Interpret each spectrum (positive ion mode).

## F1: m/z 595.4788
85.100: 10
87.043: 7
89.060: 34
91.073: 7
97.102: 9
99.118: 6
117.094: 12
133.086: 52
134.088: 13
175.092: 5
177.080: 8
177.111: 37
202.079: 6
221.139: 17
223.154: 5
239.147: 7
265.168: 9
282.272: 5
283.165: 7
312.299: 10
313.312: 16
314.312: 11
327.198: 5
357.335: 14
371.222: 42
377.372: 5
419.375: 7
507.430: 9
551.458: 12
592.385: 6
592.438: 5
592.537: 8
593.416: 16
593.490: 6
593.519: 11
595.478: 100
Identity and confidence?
Ion formula probably C32H67O9+. A better scan would help confirm this. Retention 7.7 min.

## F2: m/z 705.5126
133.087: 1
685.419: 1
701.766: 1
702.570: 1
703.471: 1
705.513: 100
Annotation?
Ion formula probably C36H74NaO11+. Another ion of the same compound would help confirm this. Retention 7.7 min.

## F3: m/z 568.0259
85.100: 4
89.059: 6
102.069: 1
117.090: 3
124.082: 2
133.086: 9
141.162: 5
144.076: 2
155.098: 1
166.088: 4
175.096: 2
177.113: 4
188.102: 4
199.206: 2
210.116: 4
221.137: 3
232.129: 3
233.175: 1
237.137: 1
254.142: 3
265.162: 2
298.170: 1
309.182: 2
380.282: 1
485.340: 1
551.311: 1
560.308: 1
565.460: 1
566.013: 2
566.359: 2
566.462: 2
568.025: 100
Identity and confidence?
Fragments with one fitting formula: 144.076 C5H10N3O2+, 133.086 C6H13O3+. Possible markers: 133.086 (polyethylene glycol unit). Retention 7.8 min.

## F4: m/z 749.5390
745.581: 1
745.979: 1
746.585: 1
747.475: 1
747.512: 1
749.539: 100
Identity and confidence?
Ion formula probably C38H78NaO12+. Another ion of the same compound would help confirm this. Retention 7.6 min.

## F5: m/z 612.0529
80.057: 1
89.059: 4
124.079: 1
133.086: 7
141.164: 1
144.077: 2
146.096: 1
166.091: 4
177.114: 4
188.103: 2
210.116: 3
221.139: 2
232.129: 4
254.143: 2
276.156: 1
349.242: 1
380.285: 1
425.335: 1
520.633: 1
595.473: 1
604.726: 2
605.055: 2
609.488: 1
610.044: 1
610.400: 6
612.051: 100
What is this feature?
Fragments with one fitting formula: 146.096 C10H12N+, 141.164 C10H21+, 133.086 C6H13O3+. Possible markers: 133.086 (polyethylene glycol unit). Retention 7.8 min.

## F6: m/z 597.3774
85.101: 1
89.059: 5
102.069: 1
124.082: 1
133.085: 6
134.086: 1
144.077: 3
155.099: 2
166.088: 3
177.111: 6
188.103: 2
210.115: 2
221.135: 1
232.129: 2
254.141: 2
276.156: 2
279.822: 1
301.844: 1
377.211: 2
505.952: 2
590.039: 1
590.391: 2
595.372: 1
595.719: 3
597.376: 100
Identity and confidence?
Fragments with one fitting formula: 89.059 C4H9O2+, 85.101 C6H13+. Possible markers: 89.059 (polyethylene glycol unit). Retention 7.8 min.

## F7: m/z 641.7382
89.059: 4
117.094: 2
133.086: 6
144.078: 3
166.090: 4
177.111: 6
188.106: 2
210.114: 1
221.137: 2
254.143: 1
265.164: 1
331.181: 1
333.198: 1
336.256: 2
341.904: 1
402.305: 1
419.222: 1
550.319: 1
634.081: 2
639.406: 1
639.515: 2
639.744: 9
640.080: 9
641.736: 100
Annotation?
Fragments with one fitting formula: 133.086 C6H13O3+, 89.059 C4H9O2+. Possible markers: 133.086 (polyethylene glycol unit), 89.059 (polyethylene glycol unit). Retention 7.7 min.

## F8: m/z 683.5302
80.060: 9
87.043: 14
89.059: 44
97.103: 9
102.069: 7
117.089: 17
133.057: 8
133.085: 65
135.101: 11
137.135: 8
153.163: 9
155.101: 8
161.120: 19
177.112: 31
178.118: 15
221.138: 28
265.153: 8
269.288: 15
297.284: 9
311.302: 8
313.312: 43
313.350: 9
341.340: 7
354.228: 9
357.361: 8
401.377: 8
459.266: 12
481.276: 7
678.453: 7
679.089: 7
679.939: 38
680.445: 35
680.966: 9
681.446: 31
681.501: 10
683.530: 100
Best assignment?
[M+H]+ of C36H74O11; a weak lead is CCCCCCCCCCCCCCCCOCCOCCOCCOCCOCCOCCOCCOCCOCCOCCO or something close to it. Retention 7.7 min.

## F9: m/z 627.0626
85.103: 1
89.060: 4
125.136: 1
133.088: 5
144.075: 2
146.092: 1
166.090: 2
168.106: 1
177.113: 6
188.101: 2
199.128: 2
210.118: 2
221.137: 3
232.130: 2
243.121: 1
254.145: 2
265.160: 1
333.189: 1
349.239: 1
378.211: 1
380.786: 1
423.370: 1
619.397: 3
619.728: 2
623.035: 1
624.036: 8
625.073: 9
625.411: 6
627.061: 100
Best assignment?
Fragments with one fitting formula: 146.092 C5H12N3O2+, 89.060 C4H9O2+. Possible markers: 89.060 (polyethylene glycol unit). Retention 7.7 min.

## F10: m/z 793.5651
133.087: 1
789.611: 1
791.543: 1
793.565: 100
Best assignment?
Ion formula probably C40H82NaO13+. Another ion of the same compound would help confirm this. Retention 7.6 min.

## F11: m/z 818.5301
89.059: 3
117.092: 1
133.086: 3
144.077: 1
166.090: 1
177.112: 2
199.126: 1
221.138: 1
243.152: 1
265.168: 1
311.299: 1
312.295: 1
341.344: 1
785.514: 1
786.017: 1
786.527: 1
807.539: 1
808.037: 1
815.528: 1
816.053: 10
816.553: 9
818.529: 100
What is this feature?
Ion formula probably C46H77NO9P+. A better scan would help confirm this. Retention 7.8 min.

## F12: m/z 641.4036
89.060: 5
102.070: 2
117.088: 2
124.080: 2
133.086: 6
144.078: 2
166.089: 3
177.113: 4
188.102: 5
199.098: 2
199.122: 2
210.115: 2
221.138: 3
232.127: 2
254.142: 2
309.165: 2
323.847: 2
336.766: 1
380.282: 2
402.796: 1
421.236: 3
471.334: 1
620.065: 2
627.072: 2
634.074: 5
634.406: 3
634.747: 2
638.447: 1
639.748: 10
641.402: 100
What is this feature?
Ion formula probably C36H58NaO8+. A better scan would help confirm this. Retention 7.8 min.

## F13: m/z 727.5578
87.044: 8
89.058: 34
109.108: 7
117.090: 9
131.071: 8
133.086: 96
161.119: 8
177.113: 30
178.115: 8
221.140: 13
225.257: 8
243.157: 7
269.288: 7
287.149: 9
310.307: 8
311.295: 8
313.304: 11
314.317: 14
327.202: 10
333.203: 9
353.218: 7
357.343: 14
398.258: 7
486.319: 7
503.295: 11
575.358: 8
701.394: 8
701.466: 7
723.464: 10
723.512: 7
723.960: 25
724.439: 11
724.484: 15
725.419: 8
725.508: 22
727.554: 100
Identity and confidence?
Ion formula probably C38H79O12+. Retention 7.6 min.

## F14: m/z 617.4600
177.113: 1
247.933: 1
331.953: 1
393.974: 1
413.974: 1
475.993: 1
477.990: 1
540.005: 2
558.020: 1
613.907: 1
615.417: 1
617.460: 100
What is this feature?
Ion formula probably C32H66NaO9+. Another ion of the same compound would help confirm this. Retention 7.7 min.

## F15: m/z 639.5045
85.100: 10 <C6H13+>
89.060: 30
91.077: 4
117.092: 6 <C6H13O2+>
133.087: 74
141.163: 9 <C10H21+>
161.114: 6
177.110: 32
178.107: 5
183.214: 7
221.138: 17
225.259: 8
253.160: 4
265.171: 8
269.285: 9
283.180: 6
284.194: 4
309.197: 8
313.308: 21
314.323: 5
327.202: 4 <C14H31O8+>
357.334: 20
383.757: 4
415.253: 16 <C18H39O10+>
416.255: 5
450.320: 4
484.377: 6
551.461: 7
635.921: 9
636.419: 16
636.471: 6
636.593: 7
636.919: 5
637.414: 10
637.492: 7
639.506: 100 <precursor>
Which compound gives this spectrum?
Ion formula probably C34H71O10+. A better scan would help confirm this. Retention 7.7 min.
Candidates for C34H70O10 [M+H]+, with the chance of each: CCCCCCCCCCCCCCCCOCCOCCOCCOCCOCCOCCOCCOCCOCCO (15%); CC(C)(C)OCCCCCCCCCCCCCCOCCOCCOCCOCCOCCOCCOCCOCCO (4%); not listed (81%)
